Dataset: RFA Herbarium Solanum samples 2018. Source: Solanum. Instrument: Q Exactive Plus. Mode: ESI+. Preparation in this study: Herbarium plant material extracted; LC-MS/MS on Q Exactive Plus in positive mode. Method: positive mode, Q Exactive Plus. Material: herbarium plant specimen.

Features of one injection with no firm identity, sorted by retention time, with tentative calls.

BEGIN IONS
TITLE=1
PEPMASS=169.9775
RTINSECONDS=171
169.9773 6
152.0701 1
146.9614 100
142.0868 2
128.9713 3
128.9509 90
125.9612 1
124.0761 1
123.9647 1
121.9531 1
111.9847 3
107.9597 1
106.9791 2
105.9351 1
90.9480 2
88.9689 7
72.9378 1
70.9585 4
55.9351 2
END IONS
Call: Reads as inorganic or metal-containing ion.

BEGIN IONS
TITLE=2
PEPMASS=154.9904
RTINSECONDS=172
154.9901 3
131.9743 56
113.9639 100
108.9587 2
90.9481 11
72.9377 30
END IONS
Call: Reads as inorganic or metal-containing ion.

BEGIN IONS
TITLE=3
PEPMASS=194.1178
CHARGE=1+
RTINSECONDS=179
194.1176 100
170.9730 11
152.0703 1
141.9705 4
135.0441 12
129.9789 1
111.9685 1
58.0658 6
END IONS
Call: C11H16NO2+; most likely C11H15NO2 as [M+H]+. No structure assigned. This scan alone may not settle the call.
Peaks:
  194.1176 precursor
  152.0703 C8H10NO2+ (C3H6 lost)
  135.0441 C8H7O2+ (C3H9N lost)
  58.0658 C3H8N+ (C8H8O2 lost)

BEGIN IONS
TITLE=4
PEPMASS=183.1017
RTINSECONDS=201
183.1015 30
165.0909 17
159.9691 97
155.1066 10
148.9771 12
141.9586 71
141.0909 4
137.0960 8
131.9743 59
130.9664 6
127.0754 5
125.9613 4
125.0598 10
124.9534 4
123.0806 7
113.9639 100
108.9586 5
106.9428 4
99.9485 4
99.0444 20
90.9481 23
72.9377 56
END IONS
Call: Reads as inorganic or metal-containing ion.

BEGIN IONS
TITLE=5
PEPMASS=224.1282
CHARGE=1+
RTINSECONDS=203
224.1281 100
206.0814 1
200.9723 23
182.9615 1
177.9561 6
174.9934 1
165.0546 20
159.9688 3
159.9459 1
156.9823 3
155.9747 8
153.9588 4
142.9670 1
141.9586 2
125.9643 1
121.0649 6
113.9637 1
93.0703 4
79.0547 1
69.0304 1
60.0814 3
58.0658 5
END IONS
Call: Tentative composition C12H18NO3+.

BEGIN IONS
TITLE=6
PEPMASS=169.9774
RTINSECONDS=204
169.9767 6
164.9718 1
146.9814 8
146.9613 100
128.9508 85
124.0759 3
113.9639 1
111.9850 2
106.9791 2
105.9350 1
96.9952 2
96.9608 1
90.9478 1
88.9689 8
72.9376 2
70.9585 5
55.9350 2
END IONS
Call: Reads as inorganic or metal-containing ion.

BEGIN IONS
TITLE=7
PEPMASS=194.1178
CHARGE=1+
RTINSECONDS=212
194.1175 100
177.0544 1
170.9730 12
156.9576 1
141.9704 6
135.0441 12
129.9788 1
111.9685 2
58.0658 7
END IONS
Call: The ion is C11H16NO2+. This scan alone may not settle the call.

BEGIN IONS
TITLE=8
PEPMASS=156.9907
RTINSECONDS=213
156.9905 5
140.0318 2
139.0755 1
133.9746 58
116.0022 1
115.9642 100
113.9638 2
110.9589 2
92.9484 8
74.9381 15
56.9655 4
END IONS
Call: Reads as inorganic or metal-containing ion.

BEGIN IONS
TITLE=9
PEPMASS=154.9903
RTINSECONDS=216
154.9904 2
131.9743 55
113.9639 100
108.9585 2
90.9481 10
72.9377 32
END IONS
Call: Reads as inorganic or metal-containing ion.

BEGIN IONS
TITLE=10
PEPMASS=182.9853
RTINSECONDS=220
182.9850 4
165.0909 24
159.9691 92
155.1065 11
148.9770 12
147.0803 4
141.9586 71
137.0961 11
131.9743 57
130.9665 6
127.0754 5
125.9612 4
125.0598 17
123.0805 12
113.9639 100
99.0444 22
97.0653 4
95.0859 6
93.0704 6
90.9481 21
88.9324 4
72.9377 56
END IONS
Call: Reads as inorganic or metal-containing ion.

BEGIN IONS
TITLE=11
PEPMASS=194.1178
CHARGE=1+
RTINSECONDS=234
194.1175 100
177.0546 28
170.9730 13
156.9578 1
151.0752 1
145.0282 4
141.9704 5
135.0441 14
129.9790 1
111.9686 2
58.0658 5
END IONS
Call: The ion is C11H16NO2+. This scan alone may not settle the call.

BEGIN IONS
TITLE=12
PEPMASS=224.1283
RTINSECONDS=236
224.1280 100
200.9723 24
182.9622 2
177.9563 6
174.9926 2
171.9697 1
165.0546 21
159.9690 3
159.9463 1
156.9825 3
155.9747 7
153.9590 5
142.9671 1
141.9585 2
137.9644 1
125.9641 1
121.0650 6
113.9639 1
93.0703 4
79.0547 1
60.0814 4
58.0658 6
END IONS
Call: Tentative composition C12H18NO3+.

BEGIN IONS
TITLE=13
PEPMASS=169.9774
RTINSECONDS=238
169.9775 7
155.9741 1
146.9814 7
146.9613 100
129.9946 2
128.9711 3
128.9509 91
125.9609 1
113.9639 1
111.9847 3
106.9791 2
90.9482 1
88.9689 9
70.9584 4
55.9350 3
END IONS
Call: Reads as inorganic or metal-containing ion.

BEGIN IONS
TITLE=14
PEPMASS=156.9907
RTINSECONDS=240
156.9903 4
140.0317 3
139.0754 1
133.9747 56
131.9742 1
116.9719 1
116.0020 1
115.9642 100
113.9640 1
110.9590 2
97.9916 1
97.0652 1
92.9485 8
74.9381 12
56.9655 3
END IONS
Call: Reads as inorganic or metal-containing ion.

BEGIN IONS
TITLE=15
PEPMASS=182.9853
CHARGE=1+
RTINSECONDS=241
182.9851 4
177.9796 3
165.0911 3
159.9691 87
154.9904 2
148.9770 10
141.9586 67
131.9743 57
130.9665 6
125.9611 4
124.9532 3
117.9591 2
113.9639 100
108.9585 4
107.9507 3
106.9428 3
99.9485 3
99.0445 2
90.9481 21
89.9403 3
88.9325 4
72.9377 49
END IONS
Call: Reads as inorganic or metal-containing ion.

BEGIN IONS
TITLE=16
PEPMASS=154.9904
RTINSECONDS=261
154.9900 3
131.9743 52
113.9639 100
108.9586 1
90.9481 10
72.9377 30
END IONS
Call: Reads as inorganic or metal-containing ion.

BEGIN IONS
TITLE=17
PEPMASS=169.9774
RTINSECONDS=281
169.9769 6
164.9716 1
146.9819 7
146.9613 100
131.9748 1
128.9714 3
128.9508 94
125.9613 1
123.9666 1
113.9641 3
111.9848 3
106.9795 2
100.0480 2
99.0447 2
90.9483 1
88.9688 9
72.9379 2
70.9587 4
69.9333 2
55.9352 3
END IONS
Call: Reads as inorganic or metal-containing ion.

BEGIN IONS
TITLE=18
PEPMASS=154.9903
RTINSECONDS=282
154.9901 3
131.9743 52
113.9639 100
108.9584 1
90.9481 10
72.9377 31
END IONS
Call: Reads as inorganic or metal-containing ion.

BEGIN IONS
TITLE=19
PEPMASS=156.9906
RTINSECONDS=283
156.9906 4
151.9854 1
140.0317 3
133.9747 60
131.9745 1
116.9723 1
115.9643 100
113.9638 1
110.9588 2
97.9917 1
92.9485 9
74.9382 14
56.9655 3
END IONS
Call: Reads as inorganic or metal-containing ion.

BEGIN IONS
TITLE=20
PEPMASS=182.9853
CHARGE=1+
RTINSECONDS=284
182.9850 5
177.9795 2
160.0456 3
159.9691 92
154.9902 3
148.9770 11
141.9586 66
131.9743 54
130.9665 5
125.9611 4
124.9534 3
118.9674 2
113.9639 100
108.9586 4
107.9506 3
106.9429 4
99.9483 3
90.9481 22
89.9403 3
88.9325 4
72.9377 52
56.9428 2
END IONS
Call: Reads as inorganic or metal-containing ion.

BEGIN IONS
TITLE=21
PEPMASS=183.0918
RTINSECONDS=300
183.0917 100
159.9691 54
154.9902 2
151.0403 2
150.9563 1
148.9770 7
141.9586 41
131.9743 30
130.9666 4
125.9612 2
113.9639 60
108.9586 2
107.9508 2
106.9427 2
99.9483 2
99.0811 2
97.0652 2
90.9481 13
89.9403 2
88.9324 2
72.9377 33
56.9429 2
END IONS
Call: Reads as inorganic or metal-containing ion.

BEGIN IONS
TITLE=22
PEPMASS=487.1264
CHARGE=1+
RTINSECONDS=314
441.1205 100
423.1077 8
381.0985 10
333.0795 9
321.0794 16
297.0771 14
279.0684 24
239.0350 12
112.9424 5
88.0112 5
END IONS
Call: Losses from the precursor: CH2O2 to 441.1205. Formula candidates: C24H24ClN2O7+ (89% of fragment height). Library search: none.
